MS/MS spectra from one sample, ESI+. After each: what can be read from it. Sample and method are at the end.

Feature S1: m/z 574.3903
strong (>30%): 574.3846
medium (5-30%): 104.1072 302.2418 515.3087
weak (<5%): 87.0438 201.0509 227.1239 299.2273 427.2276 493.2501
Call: Tentatively the lipid LPC 20:0 (C28H58NO7P, [M+Na]+). Confidence 0.57. Retention time: 4.8 min.
Peaks:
  87.0438: C4H7O2+
  104.1072: C5H14NO+
  227.1239: C10H20NaO4+
  515.3087: C25H49NaO7P+ (loss of C3H9N)
  574.3846: C28H58NNaO7P+ precursor

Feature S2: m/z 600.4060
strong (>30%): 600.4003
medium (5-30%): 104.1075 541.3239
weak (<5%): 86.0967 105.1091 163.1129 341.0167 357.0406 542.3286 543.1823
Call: Likely formula C30H60NO7P ([M+Na]+, ion C30H60NNaO7P+). Likely class: Glycerophospholipids. Confidence 0.92. Retention time: 4.8 min.
Peaks:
  86.0967: C5H12N+
  104.1075: C5H14NO+
  541.3239: C27H51NaO7P+ (loss of C3H9N)
  600.4003: C30H60NNaO7P+ precursor

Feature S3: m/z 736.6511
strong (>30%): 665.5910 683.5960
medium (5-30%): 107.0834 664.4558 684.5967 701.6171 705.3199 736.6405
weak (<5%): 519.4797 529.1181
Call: Best ion formula, uncertain: C45H86NO6+. Confidence 0.79. Retention time: 4.8 min.
Peaks:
  519.4797: C34H63O3+
  683.5960: C45H79O4+ (loss of 2 H2O + NH3)
  736.6405: C45H86NO6+ precursor

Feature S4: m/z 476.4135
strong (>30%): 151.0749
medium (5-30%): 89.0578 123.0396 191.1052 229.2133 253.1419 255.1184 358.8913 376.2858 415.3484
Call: Best ion formula, uncertain: C30H54NO3+. Confidence 0.84. Retention time: 4.8 min.
Peaks:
  151.0749: C9H11O2+
  191.1052: C12H15O2+
  376.2858: C23H38NO3+
Possible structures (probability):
  CC(=O)Oc1cc2c(c(C)c1C)OC(C)(CCCC(C)CCCC(C)CCCC(C)C)CC2 as [M+NH4]+: 15%
  CCCCCCCCCCCCCCCCCCCCC(=O)NCCc1ccc(O)c(OC)c1 as [M+H]+ (in silico): 13%
  CCCC(=O)Oc1ccc2c(c1)CCC(C)(CCCC(C)CCCC(C)CCCC(C)C)O2 as [M+NH4]+: 5%
  CC(=O)Oc1cc(C)c2c(c1C)CCC(C)(CCCC(C)CCCC(C)CCCC(C)C)O2 as [M+NH4]+: 3%
  none of these: 64%

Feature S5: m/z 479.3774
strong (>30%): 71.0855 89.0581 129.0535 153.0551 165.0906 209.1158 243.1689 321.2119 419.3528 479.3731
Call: Ion formula C29H51O5+; adduct and structure open. Retention time: 4.9 min.

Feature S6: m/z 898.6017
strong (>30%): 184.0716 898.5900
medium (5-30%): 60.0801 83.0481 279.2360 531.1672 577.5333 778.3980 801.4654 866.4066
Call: Probably PC 44:10;O, C52H84NO9P, as [M+H]+. Confidence 0.77. Retention time: 4.9 min.
Peaks:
  60.0801: C3H10N+
  83.0481: C5H7O+
  184.0716: C9H12O4+•
  898.5900: C52H85NO9P+ precursor

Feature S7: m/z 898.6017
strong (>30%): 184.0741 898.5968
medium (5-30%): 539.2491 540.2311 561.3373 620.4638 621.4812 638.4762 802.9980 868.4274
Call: Tentatively the lipid PC 44:10;O (C52H84NO9P, [M+H]+). Confidence 0.63. Retention time: 4.9 min.
Peaks:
  184.0741: C5H15NO4P+
  561.3373: C35H48NO3P+•
  898.5968: C52H85NO9P+ precursor

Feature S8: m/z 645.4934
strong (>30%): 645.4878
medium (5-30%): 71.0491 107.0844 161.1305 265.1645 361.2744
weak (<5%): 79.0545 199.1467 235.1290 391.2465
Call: Fragments with one fitting formula: 79.0545 C6H7+. No formula scored well. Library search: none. Retention time: 5.0 min.

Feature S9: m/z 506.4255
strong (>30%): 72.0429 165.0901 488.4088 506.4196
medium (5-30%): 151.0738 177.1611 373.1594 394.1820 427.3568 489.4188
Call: Losses from the precursor: H2O to 488.4088. No formula scored well. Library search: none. Retention time: 5.1 min.

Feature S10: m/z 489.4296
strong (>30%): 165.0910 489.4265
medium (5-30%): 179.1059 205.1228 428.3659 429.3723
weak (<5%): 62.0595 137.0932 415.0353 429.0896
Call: Ranked ion formulas (unconfirmed): C27H57N2O5+, score 0.21. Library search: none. Retention time: 5.1 min.

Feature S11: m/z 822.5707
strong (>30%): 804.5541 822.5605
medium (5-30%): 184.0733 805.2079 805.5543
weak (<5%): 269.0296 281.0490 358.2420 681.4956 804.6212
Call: Probably PC 38:6;O, C46H80NO9P, as [M+H]+. Confidence 0.80. Retention time: 5.2 min.
Peaks:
  184.0733: C5H15NO4P+
  804.5541: C46H79NO8P+ (loss of H2O)
  822.5605: C46H81NO9P+ precursor

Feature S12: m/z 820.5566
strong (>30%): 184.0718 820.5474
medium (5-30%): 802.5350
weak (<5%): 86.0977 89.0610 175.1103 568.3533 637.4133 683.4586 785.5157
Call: Likely formula C46H78NO9P ([M+H]+, ion C46H79NO9P+). Likely class: Glycerophospholipids. Confidence 0.82. Retention time: 5.2 min.
Peaks:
  184.0718: C9H12O4+•
  568.3533: C31H53O7P+•
  637.4133: C35H60NO7P+•
  785.5157: C46H74O8P+ (loss of H2O + NH3)
  802.5350: C46H77NO8P+ (loss of H2O)
  820.5474: C46H79NO9P+ precursor

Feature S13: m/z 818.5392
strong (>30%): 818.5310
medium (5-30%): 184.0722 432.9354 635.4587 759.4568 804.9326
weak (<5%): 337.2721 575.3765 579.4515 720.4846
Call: Likely formula C46H76NO9P ([M+H]+, ion C46H77NO9P+). Confidence 0.74. Retention time: 5.2 min.
Peaks:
  184.0722: C5H15NO4P+
  337.2721: C21H37O3+
  575.3765: C33H54NO5P+•
  579.4515: C35H64O4P+
  635.4587: C41H64O3P+
  759.4568: C43H68O9P+ (loss of C3H9N)
  818.5310: C46H77NO9P+ precursor

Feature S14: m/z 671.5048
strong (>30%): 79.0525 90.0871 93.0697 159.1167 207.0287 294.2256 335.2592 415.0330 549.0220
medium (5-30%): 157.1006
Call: Fragments with one fitting formula: 159.1167 C12H15+, 157.1006 C12H13+, 93.0697 C7H9+. No formula scored well. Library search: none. Retention time: 5.2 min.

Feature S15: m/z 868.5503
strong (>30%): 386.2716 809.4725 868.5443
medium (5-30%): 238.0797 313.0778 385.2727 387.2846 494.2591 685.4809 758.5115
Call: Best ion formula, uncertain: C48H80NNaO9P+. Confidence 0.51. Retention time: 5.3 min.
Peaks:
  238.0797: C6H18NNaO5P+
  387.2846: C23H40NaO3+
  809.4725: C45H71NaO9P+ (loss of C3H9N)
  868.5443: C48H80NNaO9P+ precursor

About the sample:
Mass spectrometer: 6560 Q-TOF LC/MS
Study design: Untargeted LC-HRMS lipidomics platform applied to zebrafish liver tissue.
Run type: pooled QC
Dataset: Lipidomics of zebrafish liver tissues
Repository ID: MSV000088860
